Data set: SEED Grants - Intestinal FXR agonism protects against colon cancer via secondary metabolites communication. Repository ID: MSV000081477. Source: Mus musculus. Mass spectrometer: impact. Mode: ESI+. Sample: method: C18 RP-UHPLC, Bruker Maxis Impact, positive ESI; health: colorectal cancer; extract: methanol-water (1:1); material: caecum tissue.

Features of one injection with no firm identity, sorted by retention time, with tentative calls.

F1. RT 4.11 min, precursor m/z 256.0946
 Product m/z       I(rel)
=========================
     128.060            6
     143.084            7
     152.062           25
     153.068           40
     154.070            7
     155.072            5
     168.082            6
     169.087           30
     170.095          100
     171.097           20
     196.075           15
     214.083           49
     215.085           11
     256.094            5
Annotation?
Ion formula probably C15H14NO3+. This scan alone may not settle the call.

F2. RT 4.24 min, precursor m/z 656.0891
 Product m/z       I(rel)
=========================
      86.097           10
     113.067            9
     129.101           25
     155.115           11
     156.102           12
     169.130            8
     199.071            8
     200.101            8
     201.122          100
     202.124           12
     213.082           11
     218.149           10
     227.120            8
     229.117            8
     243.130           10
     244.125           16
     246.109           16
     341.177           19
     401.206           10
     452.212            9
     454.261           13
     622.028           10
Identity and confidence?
Low-mass fragments fit 156.102 C8H14NO2+, 86.097 C5H12N+. Formula: undetermined. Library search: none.

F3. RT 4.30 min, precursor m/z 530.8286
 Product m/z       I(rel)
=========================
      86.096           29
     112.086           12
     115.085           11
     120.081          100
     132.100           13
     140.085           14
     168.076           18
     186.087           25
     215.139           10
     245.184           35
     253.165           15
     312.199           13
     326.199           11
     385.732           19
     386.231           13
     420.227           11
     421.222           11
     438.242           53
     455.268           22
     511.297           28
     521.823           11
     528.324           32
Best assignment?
Low-mass fragments fit 120.081 C8H10N+, 115.085 C5H11N2O+, 86.096 C5H12N+. Often a marker: 120.081 (phenylalanine immonium), 86.096 (leucine or isoleucine immonium); isomers are possible. Formula: undetermined. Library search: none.

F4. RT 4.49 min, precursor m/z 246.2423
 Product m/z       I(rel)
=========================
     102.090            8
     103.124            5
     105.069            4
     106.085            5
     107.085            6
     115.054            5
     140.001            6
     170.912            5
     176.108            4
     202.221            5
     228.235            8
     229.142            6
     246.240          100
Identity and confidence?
Ion formula probably C14H32NO2+.

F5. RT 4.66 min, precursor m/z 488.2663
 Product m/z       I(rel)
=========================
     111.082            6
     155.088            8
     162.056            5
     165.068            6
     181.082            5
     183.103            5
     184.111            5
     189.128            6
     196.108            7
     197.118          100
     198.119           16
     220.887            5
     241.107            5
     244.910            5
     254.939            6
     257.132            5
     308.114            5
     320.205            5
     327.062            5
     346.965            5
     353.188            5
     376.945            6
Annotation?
Ion formula probably C27H38NO7+. This scan alone may not settle the call. (p = 0.78).
Fragment ions: 353.188 = C26H25O+ | 320.205 = C15H30NO6+ | 308.114 = C15H18NO6+ | 257.132 = C20H17+ | 241.107 = C12H17O5+ | 197.118 = C11H17O3+ | 189.128 = C13H17O+ | 184.111 = C13H14N+

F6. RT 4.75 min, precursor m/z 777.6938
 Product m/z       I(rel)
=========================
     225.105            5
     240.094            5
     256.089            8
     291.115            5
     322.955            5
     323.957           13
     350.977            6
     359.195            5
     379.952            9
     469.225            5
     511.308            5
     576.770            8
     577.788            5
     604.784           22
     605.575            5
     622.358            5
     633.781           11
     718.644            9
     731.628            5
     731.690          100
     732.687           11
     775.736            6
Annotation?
Composition C47H94NaO6+; not identified further. This scan alone may not settle the call. (p = 0.90).
Fragment ions: 731.690 = C46H92NaO4+ (loss of CH2O2)

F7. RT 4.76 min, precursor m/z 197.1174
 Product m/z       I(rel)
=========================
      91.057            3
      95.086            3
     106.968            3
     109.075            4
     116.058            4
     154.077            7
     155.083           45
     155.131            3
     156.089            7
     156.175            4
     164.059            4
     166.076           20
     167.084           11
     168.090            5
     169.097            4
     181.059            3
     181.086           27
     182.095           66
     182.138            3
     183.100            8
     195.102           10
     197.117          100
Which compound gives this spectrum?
Mass differences fit CH5N to 166.076. Low-mass fragments fit 95.086 C7H11+. Formula: undetermined. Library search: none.

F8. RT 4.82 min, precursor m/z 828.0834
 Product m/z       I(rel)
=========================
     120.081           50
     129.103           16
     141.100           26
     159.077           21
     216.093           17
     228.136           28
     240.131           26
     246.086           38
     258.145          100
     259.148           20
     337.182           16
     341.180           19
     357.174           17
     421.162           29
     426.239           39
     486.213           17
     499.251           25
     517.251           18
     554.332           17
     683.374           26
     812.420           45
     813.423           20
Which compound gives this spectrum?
Low-mass fragments fit 129.103 C6H13N2O+, 120.081 C8H10N+. Often a marker: 120.081 (phenylalanine immonium); isomers are possible. Formula: undetermined. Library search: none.

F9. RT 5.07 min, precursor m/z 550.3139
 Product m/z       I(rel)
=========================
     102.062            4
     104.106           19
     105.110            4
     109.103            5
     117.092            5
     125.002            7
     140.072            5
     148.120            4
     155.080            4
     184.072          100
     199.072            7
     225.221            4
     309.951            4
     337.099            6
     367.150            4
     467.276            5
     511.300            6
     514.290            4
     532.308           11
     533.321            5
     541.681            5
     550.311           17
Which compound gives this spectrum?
Tentatively the lipid PC 18:1;O2 (C26H50NO10P, [M+H-H2O]+). (p = 0.57).
Fragment ions: 550.311 = C26H49NO9P+ precursor | 514.290 = C26H45NO7P+ (loss of 2 H2O) | 511.300 = C24H48O9P+ (loss of C2HN) | 467.276 = C22H44O8P+ (loss of C4H5NO) | 367.150 = C15H28O8P+ | 225.221 = C15H29O+ | 199.072 = C6H16O5P+ | 117.092 = C6H13O2+ | 104.106 = C5H14NO+

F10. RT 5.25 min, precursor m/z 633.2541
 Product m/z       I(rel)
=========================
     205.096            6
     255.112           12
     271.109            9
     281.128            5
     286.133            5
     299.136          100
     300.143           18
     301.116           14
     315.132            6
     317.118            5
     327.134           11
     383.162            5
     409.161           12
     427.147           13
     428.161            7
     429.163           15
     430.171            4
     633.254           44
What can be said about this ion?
Ion formula probably C33H37N4O9+. (p = 0.66).
Fragment ions: 633.254 = C33H37N4O9+ precursor | 327.134 = C18H19N2O4+ | 317.118 = C21H17O3+ | 315.132 = C17H19N2O4+ | 286.133 = C19H16N3+ | 281.128 = C17H17N2O2+ | 255.112 = C15H15N2O2+ | 205.096 = C11H13N2O2+

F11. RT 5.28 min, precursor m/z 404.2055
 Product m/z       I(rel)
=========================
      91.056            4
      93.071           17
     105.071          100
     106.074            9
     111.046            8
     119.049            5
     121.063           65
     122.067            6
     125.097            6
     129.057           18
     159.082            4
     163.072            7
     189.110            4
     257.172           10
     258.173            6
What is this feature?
Ion formula probably C22H30NO6+. This scan alone may not settle the call. (p = 0.74).
Fragment ions: 257.172 = C14H25O4+ | 121.063 = C8H9O+ | 119.049 = C8H7O+ | 105.071 = C8H9+

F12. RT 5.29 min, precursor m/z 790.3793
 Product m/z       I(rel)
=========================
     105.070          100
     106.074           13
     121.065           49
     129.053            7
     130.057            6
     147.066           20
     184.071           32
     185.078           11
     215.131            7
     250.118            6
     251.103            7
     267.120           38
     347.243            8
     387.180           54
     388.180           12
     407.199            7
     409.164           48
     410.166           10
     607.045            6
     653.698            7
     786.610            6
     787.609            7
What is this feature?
Low-mass fragments fit 121.065 C8H9O+, 105.070 C8H9+. Formula: undetermined. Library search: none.

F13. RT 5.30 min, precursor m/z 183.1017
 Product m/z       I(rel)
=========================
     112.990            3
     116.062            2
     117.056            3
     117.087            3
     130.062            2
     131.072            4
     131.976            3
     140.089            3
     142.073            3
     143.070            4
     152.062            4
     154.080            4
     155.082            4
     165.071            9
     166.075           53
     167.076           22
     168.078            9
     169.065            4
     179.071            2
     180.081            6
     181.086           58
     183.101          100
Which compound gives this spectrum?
Ion formula probably C10H15O3+. Possibly formed in the source.

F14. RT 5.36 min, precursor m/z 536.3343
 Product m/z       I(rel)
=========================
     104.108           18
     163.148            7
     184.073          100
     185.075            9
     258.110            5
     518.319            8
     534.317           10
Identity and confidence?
Likely formula C26H50NO8P ([M+H]+, ion C26H51NO8P+). (p = 0.93).
Fragment ions: 518.319 = C26H49NO7P+ (loss of H2O) | 163.148 = C12H19+

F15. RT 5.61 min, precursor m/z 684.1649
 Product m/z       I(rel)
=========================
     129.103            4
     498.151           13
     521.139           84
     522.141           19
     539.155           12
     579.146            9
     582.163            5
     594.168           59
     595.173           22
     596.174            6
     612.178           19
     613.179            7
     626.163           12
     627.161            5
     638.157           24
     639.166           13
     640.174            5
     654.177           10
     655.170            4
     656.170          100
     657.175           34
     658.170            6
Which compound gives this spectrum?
Mass differences fit CO to 656.170, CH2O2 to 638.157. Tentative formulas, best first: C22H38NO21S+ (score 0.39, explains 87%). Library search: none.

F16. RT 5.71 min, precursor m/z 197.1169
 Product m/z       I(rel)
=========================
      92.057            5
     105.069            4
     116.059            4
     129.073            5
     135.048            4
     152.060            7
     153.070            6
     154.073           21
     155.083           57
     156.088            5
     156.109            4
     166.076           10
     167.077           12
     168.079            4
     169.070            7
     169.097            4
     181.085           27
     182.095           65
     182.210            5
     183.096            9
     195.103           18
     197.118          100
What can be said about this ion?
Ion formula probably C14H14N+. What was isolated is the M+1 isotope of that ion.

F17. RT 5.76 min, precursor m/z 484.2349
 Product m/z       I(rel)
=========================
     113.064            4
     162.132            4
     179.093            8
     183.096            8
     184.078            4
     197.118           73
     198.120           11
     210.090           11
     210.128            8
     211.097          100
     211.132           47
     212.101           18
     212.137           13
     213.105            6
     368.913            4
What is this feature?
Likely formula C28H29N5O3 ([M+H]+, ion C28H30N5O3+). This scan alone may not settle the call. (p = 0.74).
Fragment ions: 211.132 = C12H19O3+ | 211.097 = C12H11N4+ | 210.128 = C15H16N+ | 210.090 = C14H12NO+ | 197.118 = C11H17O3+ | 179.093 = C8H11N4O+

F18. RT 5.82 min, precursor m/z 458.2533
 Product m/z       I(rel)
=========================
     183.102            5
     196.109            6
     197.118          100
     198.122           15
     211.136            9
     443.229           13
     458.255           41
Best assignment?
Ion formula probably C26H36NO6+. This scan alone may not settle the call. (p = 0.75).
Fragment ions: 458.255 = C26H36NO6+ precursor | 197.118 = C11H17O3+ | 183.102 = C10H15O3+

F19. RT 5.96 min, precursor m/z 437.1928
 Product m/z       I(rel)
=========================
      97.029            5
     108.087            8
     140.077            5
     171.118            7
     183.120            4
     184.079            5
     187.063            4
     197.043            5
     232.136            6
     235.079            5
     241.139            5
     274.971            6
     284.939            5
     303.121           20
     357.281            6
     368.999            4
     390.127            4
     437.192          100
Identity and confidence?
Ion formula probably C24H30NaO6+. This scan alone may not settle the call.

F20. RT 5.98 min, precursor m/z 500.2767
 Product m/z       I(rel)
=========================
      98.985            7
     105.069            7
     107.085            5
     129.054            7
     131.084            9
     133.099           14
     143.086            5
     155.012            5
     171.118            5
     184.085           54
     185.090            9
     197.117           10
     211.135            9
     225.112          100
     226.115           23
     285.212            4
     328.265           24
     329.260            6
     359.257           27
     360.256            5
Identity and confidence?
Probably LPE 20:5, C25H42NO7P, as [M+H]+. This scan alone may not settle the call. (p = 0.71).
Fragment ions: 359.257 = C23H35O3+ | 328.265 = C22H34NO+ | 225.112 = C12H17O4+ | 197.117 = C11H17O3+ | 171.118 = C13H15+ | 143.086 = C11H11+ | 131.084 = C10H11+ | 129.054 = C6H9O3+ | 107.085 = C8H11+ | 105.069 = C8H9+ | 98.985 = H4O4P+

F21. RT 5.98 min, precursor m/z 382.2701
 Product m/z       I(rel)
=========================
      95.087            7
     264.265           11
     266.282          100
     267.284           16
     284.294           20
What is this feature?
Composition C18H41NO5P+; not identified further.

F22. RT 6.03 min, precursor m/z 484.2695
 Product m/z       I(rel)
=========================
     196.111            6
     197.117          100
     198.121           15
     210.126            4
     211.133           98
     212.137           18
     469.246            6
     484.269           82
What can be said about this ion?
Ion formula probably C21H43NO9P+. This scan alone may not settle the call. (p = 0.75).
Fragment ions: 484.269 = C21H43NO9P+ precursor | 211.133 = C12H19O3+ | 197.117 = C11H17O3+
